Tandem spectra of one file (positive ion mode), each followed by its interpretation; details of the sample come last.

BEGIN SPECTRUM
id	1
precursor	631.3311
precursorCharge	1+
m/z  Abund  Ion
70.0655  67  C4H8N+
72.0812  93  C4H10N+
84.0447  19  C4H6NO+
84.0810  37  C5H10N+
86.0966  100  C5H12N+
102.0552  15  C4H8NO2+
129.1025  24
143.0815  19  C6H11N2O2+
197.1290  29  C10H17N2O2+
215.1397  26  C10H19N2O3+
230.1138  21  C9H16N3O4+
242.1503  48  C11H20N3O3+
243.1341  26  C11H19N2O4+
259.0920  18  C10H15N2O6+
END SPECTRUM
C27H47N6O11+; most likely C27H46N6O11 as [M+H]+. No structure assigned. This scan alone may not settle the call. RT 2.2 min.

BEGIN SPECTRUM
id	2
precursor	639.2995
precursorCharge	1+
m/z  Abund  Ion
70.0656  34  C4H8N+
74.0604  12  C3H8NO+
86.0967  32  C5H12N+
110.0715  16  C5H8N3+
136.0760  100  C8H10NO+
143.1182  39  C7H15N2O+
156.0771  9  C6H10N3O2+
171.1131  16  C8H15N2O2+
173.0930  10  C7H13N2O3+
191.1030  11  C7H15N2O4+
217.0825  14  C8H13N2O5+
279.0982  12
279.1347  9
288.1203  10  C11H18N3O6+
END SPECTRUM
Ion formula probably C28H43N6O11+. RT 2.2 min.

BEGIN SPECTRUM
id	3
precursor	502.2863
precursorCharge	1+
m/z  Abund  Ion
70.0655  21  C4H8N+
72.0812  20  C4H10N+
84.0446  11  C4H6NO+
84.0810  10  C5H10N+
86.0966  100  C5H12N+
102.0551  8  C4H8NO2+
129.1025  10
130.0502  10  C5H8NO3+
131.1181  9  C6H15N2O+
147.0766  21  C5H11N2O3+
215.1396  19  C10H19N2O3+
242.1504  14  C11H20N3O3+
243.1339  19  C11H19N2O4+
260.1608  17  C11H22N3O4+
END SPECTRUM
Ion formula probably C22H40N5O8+. RT 2.3 min.

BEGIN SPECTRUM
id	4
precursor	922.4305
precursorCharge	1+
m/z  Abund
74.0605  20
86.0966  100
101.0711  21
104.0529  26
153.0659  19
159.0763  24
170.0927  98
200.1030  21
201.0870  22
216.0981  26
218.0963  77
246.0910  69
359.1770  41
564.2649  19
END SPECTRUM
Low-mass fragments fit 170.0927 C7H12N3O2+, 159.0763 C6H11N2O3+, 153.0659 C7H9N2O2+, 101.0711 C4H9N2O+, 86.0966 C5H12N+, 74.0605 C3H8NO+. Commonly read as 86.0966 (leucine or isoleucine immonium), though other structures fit. No confident formula. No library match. RT 2.3 min.

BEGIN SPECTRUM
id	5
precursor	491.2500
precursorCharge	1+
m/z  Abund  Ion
70.0655  25  C4H8N+
72.0811  32  C4H10N+
84.0446  10  C4H6NO+
84.0810  10  C5H10N+
86.0966  100  C5H12N+
104.0530  12
110.0714  8  C5H8N3+
129.1024  11
150.0586  12
167.0816  13  C8H11N2O2+
185.1651  31  C10H21N2O+
213.0871  11  C9H13N2O4+
213.1600  18  C11H21N2O2+
261.0904  35
END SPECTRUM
Ion formula probably C24H35N4O7+. Another ion of the same compound would help confirm this. RT 2.4 min.

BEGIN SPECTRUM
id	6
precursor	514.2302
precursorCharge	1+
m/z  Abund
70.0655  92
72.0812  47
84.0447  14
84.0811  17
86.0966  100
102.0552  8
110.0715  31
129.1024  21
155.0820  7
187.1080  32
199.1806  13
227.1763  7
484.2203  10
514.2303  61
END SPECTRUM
Neutral losses: CH2O to 484.2203. Low-mass fragments fit 155.0820 C7H11N2O2+, 110.0715 C5H8N3+, 102.0552 C4H8NO2+, 86.0966 C5H12N+, 84.0811 C5H10N+, 84.0447 C4H6NO+, 72.0812 C4H10N+, 70.0655 C4H8N+. Commonly read as 110.0715 (histidine immonium), 86.0966 (leucine or isoleucine immonium), 84.0811 (lysine or pipecolate immonium), though other structures fit. Ranked ion formulas (unconfirmed): C25H32N5O7+ (score 0.14, explains 100%). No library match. RT 2.4 min.

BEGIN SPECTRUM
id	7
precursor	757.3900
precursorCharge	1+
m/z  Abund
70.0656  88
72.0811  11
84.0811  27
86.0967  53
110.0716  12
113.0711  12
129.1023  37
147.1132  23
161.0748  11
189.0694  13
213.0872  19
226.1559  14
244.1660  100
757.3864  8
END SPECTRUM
Low-mass fragments fit 147.1132 C6H15N2O2+, 113.0711 C5H9N2O+, 110.0716 C5H8N3+, 86.0967 C5H12N+, 84.0811 C5H10N+, 72.0811 C4H10N+, 70.0656 C4H8N+. Commonly read as 86.0967 (leucine or isoleucine immonium), 84.0811 (lysine or pipecolate immonium), 70.0656 (proline immonium), though other structures fit. No confident formula. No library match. RT 2.5 min.

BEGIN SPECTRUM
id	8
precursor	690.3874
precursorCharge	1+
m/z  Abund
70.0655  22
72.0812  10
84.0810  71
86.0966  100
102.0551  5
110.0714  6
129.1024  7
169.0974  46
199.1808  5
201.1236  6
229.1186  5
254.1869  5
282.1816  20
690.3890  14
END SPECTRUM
Low-mass fragments fit 169.0974 C8H13N2O2+, 110.0714 C5H8N3+, 102.0551 C4H8NO2+, 86.0966 C5H12N+, 84.0810 C5H10N+, 72.0812 C4H10N+, 70.0655 C4H8N+. Commonly read as 86.0966 (leucine or isoleucine immonium), 84.0810 (lysine or pipecolate immonium), 70.0655 (proline immonium), though other structures fit. No confident formula. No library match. RT 2.5 min.

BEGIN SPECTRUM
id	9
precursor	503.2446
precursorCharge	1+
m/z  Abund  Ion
70.0655  33  C4H8N+
72.0812  24  C4H10N+
84.0446  13  C4H6NO+
84.0810  13  C5H10N+
86.0966  100  C5H12N+
102.0551  20  C4H8NO2+
115.0504  17  C4H7N2O2+
129.1022  14
157.1337  9  C8H17N2O+
185.1289  8  C9H17N2O2+
201.0873  12  C8H13N2O4+
201.1235  9  C9H17N2O3+
244.0930  13  C9H14N3O5+
315.1303  10  C12H19N4O6+
END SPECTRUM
Ion formula probably C20H35N6O9+. RT 2.6 min.

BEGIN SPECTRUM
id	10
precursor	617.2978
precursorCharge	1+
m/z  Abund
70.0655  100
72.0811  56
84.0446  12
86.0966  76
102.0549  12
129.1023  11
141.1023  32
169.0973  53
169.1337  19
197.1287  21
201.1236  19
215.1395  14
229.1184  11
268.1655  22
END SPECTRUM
Low-mass fragments fit 169.1337 C9H17N2O+, 169.0973 C8H13N2O2+, 141.1023 C7H13N2O+, 102.0549 C4H8NO2+, 86.0966 C5H12N+, 84.0446 C4H6NO+, 72.0811 C4H10N+, 70.0655 C4H8N+. Commonly read as 86.0966 (leucine or isoleucine immonium), 70.0655 (proline immonium), though other structures fit. No confident formula. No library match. RT 2.7 min.

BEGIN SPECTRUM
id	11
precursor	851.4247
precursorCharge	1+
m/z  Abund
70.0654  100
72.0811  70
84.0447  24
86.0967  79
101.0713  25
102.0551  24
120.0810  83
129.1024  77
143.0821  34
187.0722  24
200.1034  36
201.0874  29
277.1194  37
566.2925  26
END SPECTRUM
Low-mass fragments fit 143.0821 C6H11N2O2+, 120.0810 C8H10N+, 102.0551 C4H8NO2+, 101.0713 C4H9N2O+, 86.0967 C5H12N+, 84.0447 C4H6NO+, 72.0811 C4H10N+, 70.0654 C4H8N+. Commonly read as 120.0810 (phenylalanine immonium), 86.0967 (leucine or isoleucine immonium), 84.0447 (glutamate or glutamine fragment), though other structures fit. No confident formula. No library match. RT 2.7 min.

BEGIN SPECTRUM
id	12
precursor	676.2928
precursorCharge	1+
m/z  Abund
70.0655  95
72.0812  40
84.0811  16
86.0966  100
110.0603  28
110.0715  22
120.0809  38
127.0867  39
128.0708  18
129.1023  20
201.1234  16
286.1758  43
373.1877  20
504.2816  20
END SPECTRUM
Low-mass fragments fit 128.0708 C6H10NO2+, 127.0867 C6H11N2O+, 120.0809 C8H10N+, 110.0715 C5H8N3+, 110.0603 C6H8NO+, 86.0966 C5H12N+, 84.0811 C5H10N+, 72.0812 C4H10N+, 70.0655 C4H8N+. Commonly read as 120.0809 (phenylalanine immonium), 110.0715 (histidine immonium), 86.0966 (leucine or isoleucine immonium), though other structures fit. Ranked ion formulas (unconfirmed): C29H46N3O15+ (score 0.11, explains 100%). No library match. RT 2.8 min.

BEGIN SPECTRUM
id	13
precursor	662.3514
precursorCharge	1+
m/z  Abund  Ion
70.0655  79  C4H8N+
72.0812  29  C4H10N+
84.0446  12  C4H6NO+
86.0966  78  C5H12N+
101.0711  16  C4H9N2O+
110.0714  28  C5H8N3+
120.0810  100  C8H10N+
157.1339  30  C8H17N2O+
165.1026  24  C9H13N2O+
185.1288  23  C9H17N2O2+
201.1231  13  C9H17N2O3+
203.1031  26  C8H15N2O4+
229.1550  11  C11H21N2O3+
276.1346  36  C14H18N3O3+
END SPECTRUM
C31H48N7O9+; most likely C31H47N7O9 as [M+H]+. No structure assigned. This scan alone may not settle the call. RT 2.8 min.
Candidates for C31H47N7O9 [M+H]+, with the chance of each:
  0.13 CC(C)C(NC(=O)C(N)CCC(N)=O)C(=O)NCC(=O)NC(C(=O)N1CCCC1C(=O)NC(Cc1ccc(O)cc1)C(=O)O)C(C)C (in silico)
  0.87 none of these

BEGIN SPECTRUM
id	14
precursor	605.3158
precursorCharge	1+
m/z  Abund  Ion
70.0655  22  C4H8N+
72.0812  7  C4H10N+
86.0966  100  C5H12N+
110.0714  6  C5H8N3+
131.0817  15  C5H11N2O2+
132.1021  10  C6H14NO2+
157.0610  6  C6H9N2O3+
159.0768  19  C6H11N2O3+
175.0716  6  C6H11N2O4+
201.1236  11  C9H17N2O3+
203.0666  11  C7H11N2O5+
227.1396  5  C11H19N2O3+
247.1294  7  C10H19N2O5+
272.1608  11  C12H22N3O4+
END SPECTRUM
C25H45N6O11+; most likely C25H44N6O11 as [M+H]+. No structure assigned. RT 2.8 min.

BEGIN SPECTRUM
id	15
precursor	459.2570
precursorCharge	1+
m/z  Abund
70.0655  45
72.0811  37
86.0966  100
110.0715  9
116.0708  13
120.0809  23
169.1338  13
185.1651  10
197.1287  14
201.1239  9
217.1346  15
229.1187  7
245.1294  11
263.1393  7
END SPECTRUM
Low-mass fragments fit 169.1338 C9H17N2O+, 120.0809 C8H10N+, 116.0708 C5H10NO2+, 110.0715 C5H8N3+, 86.0966 C5H12N+, 72.0811 C4H10N+, 70.0655 C4H8N+. Commonly read as 120.0809 (phenylalanine immonium), 86.0966 (leucine or isoleucine immonium), 70.0655 (proline immonium), though other structures fit. Ranked ion formulas (unconfirmed): C19H35N6O7+ (score 0.14, explains 97%). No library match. RT 2.9 min.

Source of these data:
Species: Mus musculus
Mass spectrometer: Q Exactive
Extract: methanol-water (1:1)
Material: duodenum
Method: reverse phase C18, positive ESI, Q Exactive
Data set: ABX 3D Mouse Plates 1-16
Tags: 3DMouse
